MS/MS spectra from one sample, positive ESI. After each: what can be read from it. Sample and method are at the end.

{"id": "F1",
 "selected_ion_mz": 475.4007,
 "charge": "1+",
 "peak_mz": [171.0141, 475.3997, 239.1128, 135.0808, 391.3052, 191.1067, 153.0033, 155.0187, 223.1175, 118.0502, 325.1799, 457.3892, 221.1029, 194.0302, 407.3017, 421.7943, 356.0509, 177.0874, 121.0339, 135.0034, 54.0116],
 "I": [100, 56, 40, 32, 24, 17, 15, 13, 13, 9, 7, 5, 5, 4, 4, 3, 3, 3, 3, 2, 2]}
By mass alone: 135.0808 C9H11O+, 118.0502 C4H8NO3+. No confident formula. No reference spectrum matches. Retention time: 7.7 min.

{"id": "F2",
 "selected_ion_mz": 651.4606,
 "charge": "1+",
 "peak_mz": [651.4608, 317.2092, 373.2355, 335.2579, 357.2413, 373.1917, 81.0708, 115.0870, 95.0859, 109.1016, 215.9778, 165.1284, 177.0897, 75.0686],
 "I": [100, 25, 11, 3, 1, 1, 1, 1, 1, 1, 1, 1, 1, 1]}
Tentative composition C39H64NaO6+. Retention time: 7.7 min.
Peaks:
317.2092: C18H30NaO3+
335.2579: C21H35O3+
373.2355: C21H34NaO4+
651.4608: C39H64NaO6+ (precursor)

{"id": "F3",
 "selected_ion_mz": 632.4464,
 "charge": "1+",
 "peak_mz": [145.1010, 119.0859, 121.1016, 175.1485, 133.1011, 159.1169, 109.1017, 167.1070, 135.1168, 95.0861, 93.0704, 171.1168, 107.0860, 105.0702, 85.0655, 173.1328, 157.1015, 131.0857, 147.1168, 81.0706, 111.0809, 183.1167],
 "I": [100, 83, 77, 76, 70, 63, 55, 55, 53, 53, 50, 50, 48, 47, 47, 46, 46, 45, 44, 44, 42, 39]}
By mass alone: 173.1328 C13H17+, 171.1168 C13H15+, 159.1169 C12H15+, 157.1015 C12H13+, 147.1168 C11H15+, 145.1010 C11H13+, 135.1168 C10H15+, 133.1011 C10H13+, 131.0857 C10H11+, 121.1016 C9H13+, 119.0859 C9H11+, 111.0809 C7H11O+, 109.1017 C8H13+, 107.0860 C8H11+, 105.0702 C8H9+, 95.0861 C7H11+, 93.0704 C7H9+, 85.0655 C5H9O+, 81.0706 C6H9+. Tentative formulas, best first: C44H58NO2+ 0.29. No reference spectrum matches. Retention time: 7.9 min.

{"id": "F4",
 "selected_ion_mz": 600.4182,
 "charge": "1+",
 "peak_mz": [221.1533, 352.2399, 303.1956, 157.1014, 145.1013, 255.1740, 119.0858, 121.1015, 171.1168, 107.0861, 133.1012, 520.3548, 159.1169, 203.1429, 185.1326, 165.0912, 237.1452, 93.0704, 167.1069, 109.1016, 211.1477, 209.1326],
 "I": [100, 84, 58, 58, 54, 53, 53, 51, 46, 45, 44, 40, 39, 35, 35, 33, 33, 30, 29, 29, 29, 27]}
By mass alone: 171.1168 C13H15+, 159.1169 C12H15+, 157.1014 C12H13+, 145.1013 C11H13+, 133.1012 C10H13+, 121.1015 C9H13+, 119.0858 C9H11+, 109.1016 C8H13+, 107.0861 C8H11+, 93.0704 C7H9+. Tentative formulas, best first: C36H59NO4P+ 0.19. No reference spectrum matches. Retention time: 7.8 min.

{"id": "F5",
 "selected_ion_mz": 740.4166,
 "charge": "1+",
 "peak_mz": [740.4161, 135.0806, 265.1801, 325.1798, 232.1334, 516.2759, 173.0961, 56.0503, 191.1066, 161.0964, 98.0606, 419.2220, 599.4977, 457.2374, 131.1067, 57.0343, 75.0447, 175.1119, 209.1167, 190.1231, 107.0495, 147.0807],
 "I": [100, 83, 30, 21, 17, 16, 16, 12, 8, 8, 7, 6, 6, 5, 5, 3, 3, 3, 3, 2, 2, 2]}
Tentative composition C45H58NO8+. Retention time: 7.7 min.
Peaks:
56.0503: C3H6N+
98.0606: C5H8NO+
131.1067: C7H15O2+
135.0806: C9H11O+
161.0964: C11H13O+
173.0961: C12H13O+
191.1066: C12H15O2+
232.1334: C14H18NO2+
265.1801: C16H25O3+
325.1798: C21H25O3+
419.2220: C27H31O4+
457.2374: C30H33O4+
516.2759: C32H38NO5+
740.4161: C45H58NO8+ (precursor)

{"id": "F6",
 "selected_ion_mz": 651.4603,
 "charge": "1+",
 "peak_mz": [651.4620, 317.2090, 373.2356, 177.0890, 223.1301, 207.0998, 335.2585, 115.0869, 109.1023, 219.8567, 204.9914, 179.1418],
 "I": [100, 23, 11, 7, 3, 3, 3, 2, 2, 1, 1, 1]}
Tentative composition C39H64NaO6+. Retention time: 7.7 min.
Peaks:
177.0890: C9H14NaO2+
179.1418: C10H20NaO+
207.0998: C10H16NaO3+
223.1301: C11H20NaO3+
317.2090: C18H30NaO3+
335.2585: C21H35O3+
373.2356: C21H34NaO4+
651.4620: C39H64NaO6+ (precursor)

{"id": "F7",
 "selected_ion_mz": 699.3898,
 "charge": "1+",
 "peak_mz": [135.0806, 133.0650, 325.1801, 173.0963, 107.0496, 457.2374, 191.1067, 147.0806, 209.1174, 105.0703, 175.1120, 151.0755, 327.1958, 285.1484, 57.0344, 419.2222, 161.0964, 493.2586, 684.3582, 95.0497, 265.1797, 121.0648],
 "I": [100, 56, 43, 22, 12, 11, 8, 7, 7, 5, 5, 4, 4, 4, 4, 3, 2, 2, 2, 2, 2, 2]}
Tentatively CCCCOCC(O)COc1ccc(C(C)(C)c2ccc(OCC(O)COc3ccc(C(C)(C)c4ccc(OCC5CO5)cc4)cc3)cc2)cc1 or a related isomer (C43H54O8, [M+H]+). Class: Benzene and substituted derivatives. Retention time: 7.7 min.
Peaks:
105.0703: C8H9+
107.0496: C7H7O+
133.0650: C9H9O+
135.0806: C9H11O+
147.0806: C10H11O+
151.0755: C9H11O2+
173.0963: C12H13O+
175.1120: C12H15O+
191.1067: C12H15O2+
209.1174: C12H17O3+
285.1484: C18H21O3+
325.1801: C21H25O3+
327.1958: C21H27O3+
457.2374: C30H33O4+
Chance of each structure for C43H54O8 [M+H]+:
CCCCOCC(O)COc1ccc(C(C)(C)c2ccc(OCC(O)COc3ccc(C(C)(C)c4ccc(OCC5CO5)cc4)cc3)cc2)cc1 0.40
CC(C)COCC(O)COc1ccc(C(C)(C)c2ccc(OCC(O)COc3ccc(C(C)(C)c4ccc(OCC5CO5)cc4)cc3)cc2)cc1 0.12
something else 0.48

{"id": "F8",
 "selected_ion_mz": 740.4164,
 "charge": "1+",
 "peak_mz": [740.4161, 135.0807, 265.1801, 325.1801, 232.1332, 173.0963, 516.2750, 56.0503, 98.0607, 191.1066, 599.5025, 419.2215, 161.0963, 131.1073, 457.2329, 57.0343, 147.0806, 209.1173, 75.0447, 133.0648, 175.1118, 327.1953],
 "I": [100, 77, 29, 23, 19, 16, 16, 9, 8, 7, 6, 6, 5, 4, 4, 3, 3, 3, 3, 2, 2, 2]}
Tentative composition C45H58NO8+. Retention time: 7.8 min.
Peaks:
56.0503: C3H6N+
57.0343: C3H5O+
98.0607: C5H8NO+
131.1073: C7H15O2+
135.0807: C9H11O+
147.0806: C10H11O+
161.0963: C11H13O+
173.0963: C12H13O+
191.1066: C12H15O2+
232.1332: C14H18NO2+
265.1801: C16H25O3+
325.1801: C21H25O3+
419.2215: C27H31O4+
516.2750: C32H38NO5+
740.4161: C45H58NO8+ (precursor)

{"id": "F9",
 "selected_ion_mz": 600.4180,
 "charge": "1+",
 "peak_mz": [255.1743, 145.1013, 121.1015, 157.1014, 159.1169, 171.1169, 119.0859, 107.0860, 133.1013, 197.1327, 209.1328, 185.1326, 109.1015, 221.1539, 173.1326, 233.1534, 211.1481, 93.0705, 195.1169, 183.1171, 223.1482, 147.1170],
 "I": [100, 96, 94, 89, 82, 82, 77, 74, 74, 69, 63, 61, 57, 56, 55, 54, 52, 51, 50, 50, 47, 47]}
By mass alone: 173.1326 C13H17+, 171.1169 C13H15+, 159.1169 C12H15+, 157.1014 C12H13+, 147.1170 C11H15+, 145.1013 C11H13+, 133.1013 C10H13+, 121.1015 C9H13+, 119.0859 C9H11+, 109.1015 C8H13+, 107.0860 C8H11+, 93.0705 C7H9+. Tentative formulas, best first: C36H59NO4P+ 0.21. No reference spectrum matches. Retention time: 7.8 min.

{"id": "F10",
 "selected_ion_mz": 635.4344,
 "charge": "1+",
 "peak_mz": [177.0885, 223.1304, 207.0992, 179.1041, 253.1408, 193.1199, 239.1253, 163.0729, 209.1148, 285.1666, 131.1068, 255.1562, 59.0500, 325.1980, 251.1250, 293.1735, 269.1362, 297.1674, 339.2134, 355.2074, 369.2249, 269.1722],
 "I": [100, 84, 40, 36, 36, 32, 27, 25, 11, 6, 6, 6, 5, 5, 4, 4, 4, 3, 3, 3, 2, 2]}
By mass alone: 131.1068 C7H15O2+, 59.0500 C3H7O+. No confident formula. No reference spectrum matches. Retention time: 7.8 min.

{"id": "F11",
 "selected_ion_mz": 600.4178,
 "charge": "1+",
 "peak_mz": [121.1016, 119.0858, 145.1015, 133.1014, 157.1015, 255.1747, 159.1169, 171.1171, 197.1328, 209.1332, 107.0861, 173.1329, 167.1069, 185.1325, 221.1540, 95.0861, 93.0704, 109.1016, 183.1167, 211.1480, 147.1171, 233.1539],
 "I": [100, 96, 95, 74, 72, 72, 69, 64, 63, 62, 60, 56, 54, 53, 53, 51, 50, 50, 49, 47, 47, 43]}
By mass alone: 173.1329 C13H17+, 171.1171 C13H15+, 159.1169 C12H15+, 157.1015 C12H13+, 147.1171 C11H15+, 145.1015 C11H13+, 133.1014 C10H13+, 121.1016 C9H13+, 119.0858 C9H11+, 109.1016 C8H13+, 107.0861 C8H11+, 95.0861 C7H11+, 93.0704 C7H9+. Tentative formulas, best first: C36H59NO4P+ 0.23. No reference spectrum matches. Retention time: 7.8 min.

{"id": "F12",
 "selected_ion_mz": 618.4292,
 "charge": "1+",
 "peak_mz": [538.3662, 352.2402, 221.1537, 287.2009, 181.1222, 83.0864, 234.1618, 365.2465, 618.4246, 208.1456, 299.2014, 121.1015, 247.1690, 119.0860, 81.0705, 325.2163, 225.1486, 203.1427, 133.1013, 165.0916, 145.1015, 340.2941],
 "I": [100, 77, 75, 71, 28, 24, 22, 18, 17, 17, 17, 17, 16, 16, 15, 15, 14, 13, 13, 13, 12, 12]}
By mass alone: 145.1015 C11H13+, 133.1013 C10H13+, 121.1015 C9H13+, 119.0860 C9H11+, 83.0864 C6H11+, 81.0705 C6H9+. Tentative formulas, best first: C43H56NO2+ 0.12; C36H61NO5P+ 0.12. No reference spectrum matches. Retention time: 7.9 min.

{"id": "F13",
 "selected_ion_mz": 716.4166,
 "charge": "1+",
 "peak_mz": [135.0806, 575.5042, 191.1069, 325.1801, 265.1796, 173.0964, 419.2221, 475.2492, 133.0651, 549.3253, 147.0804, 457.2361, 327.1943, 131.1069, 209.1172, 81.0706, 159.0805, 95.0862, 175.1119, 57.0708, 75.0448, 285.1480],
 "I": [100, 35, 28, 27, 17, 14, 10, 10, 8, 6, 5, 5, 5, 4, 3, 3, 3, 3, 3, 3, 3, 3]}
Tentatively CCCCOCC(O)COc1ccc(C(C)(C)c2ccc(OCC(O)COc3ccc(C(C)(C)c4ccc(OCC5CO5)cc4)cc3)cc2)cc1 or a related isomer (C43H54O8, [M+NH4]+). Class: Benzene and substituted derivatives. Retention time: 7.8 min.
Peaks:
133.0651: C9H9O+
135.0806: C9H11O+
147.0804: C10H11O+
173.0964: C12H13O+
191.1069: C12H15O2+
265.1796: C16H25O3+
325.1801: C21H25O3+
327.1943: C21H27O3+
419.2221: C27H31O4+
457.2361: C30H33O4+
475.2492: C30H35O5+
Chance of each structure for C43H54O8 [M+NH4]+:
CCCCOCC(O)COc1ccc(C(C)(C)c2ccc(OCC(O)COc3ccc(C(C)(C)c4ccc(OCC5CO5)cc4)cc3)cc2)cc1 0.37
CC(C)COCC(O)COc1ccc(C(C)(C)c2ccc(OCC(O)COc3ccc(C(C)(C)c4ccc(OCC5CO5)cc4)cc3)cc2)cc1 0.15
something else 0.48

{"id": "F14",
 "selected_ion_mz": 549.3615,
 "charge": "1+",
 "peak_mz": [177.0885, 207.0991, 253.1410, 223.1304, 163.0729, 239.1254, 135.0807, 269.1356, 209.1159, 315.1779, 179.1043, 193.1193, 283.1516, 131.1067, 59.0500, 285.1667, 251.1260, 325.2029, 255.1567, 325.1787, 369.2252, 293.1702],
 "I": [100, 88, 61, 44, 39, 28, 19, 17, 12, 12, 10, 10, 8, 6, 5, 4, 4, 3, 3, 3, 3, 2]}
By mass alone: 135.0807 C9H11O+, 59.0500 C3H7O+. No confident formula. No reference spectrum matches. Retention time: 7.7 min.

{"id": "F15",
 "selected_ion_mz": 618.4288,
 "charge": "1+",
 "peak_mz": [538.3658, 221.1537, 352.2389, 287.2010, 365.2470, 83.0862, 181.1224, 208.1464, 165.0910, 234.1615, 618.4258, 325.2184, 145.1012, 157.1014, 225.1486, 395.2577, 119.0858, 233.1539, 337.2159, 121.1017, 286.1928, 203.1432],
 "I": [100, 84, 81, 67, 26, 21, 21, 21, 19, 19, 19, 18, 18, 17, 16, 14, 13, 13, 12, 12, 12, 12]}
By mass alone: 157.1014 C12H13+, 145.1012 C11H13+, 121.1017 C9H13+, 119.0858 C9H11+, 83.0862 C6H11+. Tentative formulas, best first: C36H61NO5P+ 0.19. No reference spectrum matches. Retention time: 7.7 min.

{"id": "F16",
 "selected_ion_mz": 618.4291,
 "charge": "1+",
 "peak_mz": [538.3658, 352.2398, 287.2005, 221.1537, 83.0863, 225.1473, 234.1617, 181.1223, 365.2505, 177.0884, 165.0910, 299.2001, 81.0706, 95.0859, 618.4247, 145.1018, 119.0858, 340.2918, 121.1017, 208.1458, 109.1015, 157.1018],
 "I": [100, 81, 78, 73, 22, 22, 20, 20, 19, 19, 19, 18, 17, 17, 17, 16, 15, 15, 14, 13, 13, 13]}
By mass alone: 157.1018 C12H13+, 145.1018 C11H13+, 121.1017 C9H13+, 119.0858 C9H11+, 109.1015 C8H13+, 95.0859 C7H11+, 83.0863 C6H11+, 81.0706 C6H9+. No confident formula. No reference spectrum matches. Retention time: 7.9 min.

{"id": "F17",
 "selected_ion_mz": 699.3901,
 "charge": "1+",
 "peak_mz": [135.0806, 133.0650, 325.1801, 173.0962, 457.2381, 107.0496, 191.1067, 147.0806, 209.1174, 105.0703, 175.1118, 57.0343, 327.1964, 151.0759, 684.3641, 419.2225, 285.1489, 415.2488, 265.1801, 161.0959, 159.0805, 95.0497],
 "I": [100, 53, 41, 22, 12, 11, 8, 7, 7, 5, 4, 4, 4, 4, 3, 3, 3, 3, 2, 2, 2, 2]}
Tentatively CCCCOCC(O)COc1ccc(C(C)(C)c2ccc(OCC(O)COc3ccc(C(C)(C)c4ccc(OCC5CO5)cc4)cc3)cc2)cc1 or a related isomer (C43H54O8, [M+H]+). Class: Benzene and substituted derivatives. Retention time: 7.7 min.
Peaks:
57.0343: C3H5O+
105.0703: C8H9+
107.0496: C7H7O+
133.0650: C9H9O+
135.0806: C9H11O+
147.0806: C10H11O+
173.0962: C12H13O+
175.1118: C12H15O+
191.1067: C12H15O2+
209.1174: C12H17O3+
325.1801: C21H25O3+
457.2381: C30H33O4+
Chance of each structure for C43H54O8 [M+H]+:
CCCCOCC(O)COc1ccc(C(C)(C)c2ccc(OCC(O)COc3ccc(C(C)(C)c4ccc(OCC5CO5)cc4)cc3)cc2)cc1 0.40
CC(C)COCC(O)COc1ccc(C(C)(C)c2ccc(OCC(O)COc3ccc(C(C)(C)c4ccc(OCC5CO5)cc4)cc3)cc2)cc1 0.12
something else 0.48

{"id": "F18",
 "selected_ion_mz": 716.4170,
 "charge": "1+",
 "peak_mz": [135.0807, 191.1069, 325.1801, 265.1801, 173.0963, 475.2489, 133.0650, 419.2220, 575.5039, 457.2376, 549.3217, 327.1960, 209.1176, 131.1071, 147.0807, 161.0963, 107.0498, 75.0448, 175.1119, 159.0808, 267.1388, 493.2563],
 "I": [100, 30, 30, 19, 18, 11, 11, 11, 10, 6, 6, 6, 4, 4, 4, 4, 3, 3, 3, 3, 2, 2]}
Tentatively CCCCOCC(O)COc1ccc(C(C)(C)c2ccc(OCC(O)COc3ccc(C(C)(C)c4ccc(OCC5CO5)cc4)cc3)cc2)cc1 or a related isomer (C43H54O8, [M+NH4]+). Class: Benzene and substituted derivatives. Retention time: 7.7 min.
Peaks:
131.1071: C7H15O2+
133.0650: C9H9O+
135.0807: C9H11O+
173.0963: C12H13O+
191.1069: C12H15O2+
209.1176: C12H17O3+
265.1801: C16H25O3+
325.1801: C21H25O3+
327.1960: C21H27O3+
419.2220: C27H31O4+
457.2376: C30H33O4+
475.2489: C30H35O5+
549.3217: C34H45O6+
Chance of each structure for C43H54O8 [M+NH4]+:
CCCCOCC(O)COc1ccc(C(C)(C)c2ccc(OCC(O)COc3ccc(C(C)(C)c4ccc(OCC5CO5)cc4)cc3)cc2)cc1 0.37
CC(C)COCC(O)COc1ccc(C(C)(C)c2ccc(OCC(O)COc3ccc(C(C)(C)c4ccc(OCC5CO5)cc4)cc3)cc2)cc1 0.15
something else 0.48

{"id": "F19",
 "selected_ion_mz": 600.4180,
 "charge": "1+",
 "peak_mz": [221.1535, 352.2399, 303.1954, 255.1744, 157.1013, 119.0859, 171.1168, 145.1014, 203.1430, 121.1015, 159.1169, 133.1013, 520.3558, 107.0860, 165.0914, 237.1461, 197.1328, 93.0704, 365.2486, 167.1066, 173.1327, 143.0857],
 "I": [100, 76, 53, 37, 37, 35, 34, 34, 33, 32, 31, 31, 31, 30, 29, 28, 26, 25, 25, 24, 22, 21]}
By mass alone: 173.1327 C13H17+, 171.1168 C13H15+, 159.1169 C12H15+, 157.1013 C12H13+, 145.1014 C11H13+, 143.0857 C11H11+, 133.1013 C10H13+, 121.1015 C9H13+, 119.0859 C9H11+, 107.0860 C8H11+, 93.0704 C7H9+. Tentative formulas, best first: C36H59NO4P+ 0.19. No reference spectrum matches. Retention time: 7.9 min.

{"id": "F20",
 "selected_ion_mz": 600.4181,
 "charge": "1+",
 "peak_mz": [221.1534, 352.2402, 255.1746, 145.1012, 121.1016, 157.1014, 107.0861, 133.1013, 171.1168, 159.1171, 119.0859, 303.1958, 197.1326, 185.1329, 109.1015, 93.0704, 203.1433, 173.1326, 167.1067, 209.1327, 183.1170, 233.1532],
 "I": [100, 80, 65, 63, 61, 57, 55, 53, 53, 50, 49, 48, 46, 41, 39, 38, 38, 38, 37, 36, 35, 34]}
By mass alone: 173.1326 C13H17+, 171.1168 C13H15+, 159.1171 C12H15+, 157.1014 C12H13+, 145.1012 C11H13+, 133.1013 C10H13+, 121.1016 C9H13+, 119.0859 C9H11+, 109.1015 C8H13+, 107.0861 C8H11+, 93.0704 C7H9+. Tentative formulas, best first: C36H59NO4P+ 0.21. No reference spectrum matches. Retention time: 7.9 min.

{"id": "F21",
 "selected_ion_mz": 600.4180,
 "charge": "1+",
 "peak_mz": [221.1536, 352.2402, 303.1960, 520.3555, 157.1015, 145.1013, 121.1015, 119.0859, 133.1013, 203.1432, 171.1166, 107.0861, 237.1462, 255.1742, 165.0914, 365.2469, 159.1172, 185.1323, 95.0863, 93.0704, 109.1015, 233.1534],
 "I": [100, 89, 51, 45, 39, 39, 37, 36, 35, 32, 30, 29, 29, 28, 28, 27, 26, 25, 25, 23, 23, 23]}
By mass alone: 171.1166 C13H15+, 159.1172 C12H15+, 157.1015 C12H13+, 145.1013 C11H13+, 133.1013 C10H13+, 121.1015 C9H13+, 119.0859 C9H11+, 109.1015 C8H13+, 107.0861 C8H11+, 95.0863 C7H11+, 93.0704 C7H9+. No confident formula. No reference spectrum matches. Retention time: 7.9 min.

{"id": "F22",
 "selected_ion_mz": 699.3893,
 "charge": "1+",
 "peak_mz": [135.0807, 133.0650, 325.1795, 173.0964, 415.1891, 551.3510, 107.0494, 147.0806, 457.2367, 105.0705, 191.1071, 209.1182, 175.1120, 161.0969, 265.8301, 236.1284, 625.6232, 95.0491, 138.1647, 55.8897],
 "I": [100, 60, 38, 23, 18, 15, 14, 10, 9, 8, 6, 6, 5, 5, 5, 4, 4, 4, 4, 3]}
Tentatively CCCCOCC(O)COc1ccc(C(C)(C)c2ccc(OCC(O)COc3ccc(C(C)(C)c4ccc(OCC5CO5)cc4)cc3)cc2)cc1 or a related isomer (C43H54O8, [M+H]+). Class: Benzene and substituted derivatives. Retention time: 7.8 min.
Peaks:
95.0491: C6H7O+
105.0705: C8H9+
107.0494: C7H7O+
133.0650: C9H9O+
135.0807: C9H11O+
147.0806: C10H11O+
161.0969: C11H13O+
173.0964: C12H13O+
175.1120: C12H15O+
191.1071: C12H15O2+
209.1182: C12H17O3+
325.1795: C21H25O3+
415.1891: C27H27O4+
457.2367: C30H33O4+
551.3510: C38H47O3+
Chance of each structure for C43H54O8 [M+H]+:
CCCCOCC(O)COc1ccc(C(C)(C)c2ccc(OCC(O)COc3ccc(C(C)(C)c4ccc(OCC5CO5)cc4)cc3)cc2)cc1 0.40
CC(C)COCC(O)COc1ccc(C(C)(C)c2ccc(OCC(O)COc3ccc(C(C)(C)c4ccc(OCC5CO5)cc4)cc3)cc2)cc1 0.12
something else 0.48

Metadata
Organism or sample type: Juniperus communis
Acquired on: Orbitrap Fusion
Sample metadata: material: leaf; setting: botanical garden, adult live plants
Data set: UM Matthaei botanical garden & Herbarium
Tags: Plant peptides
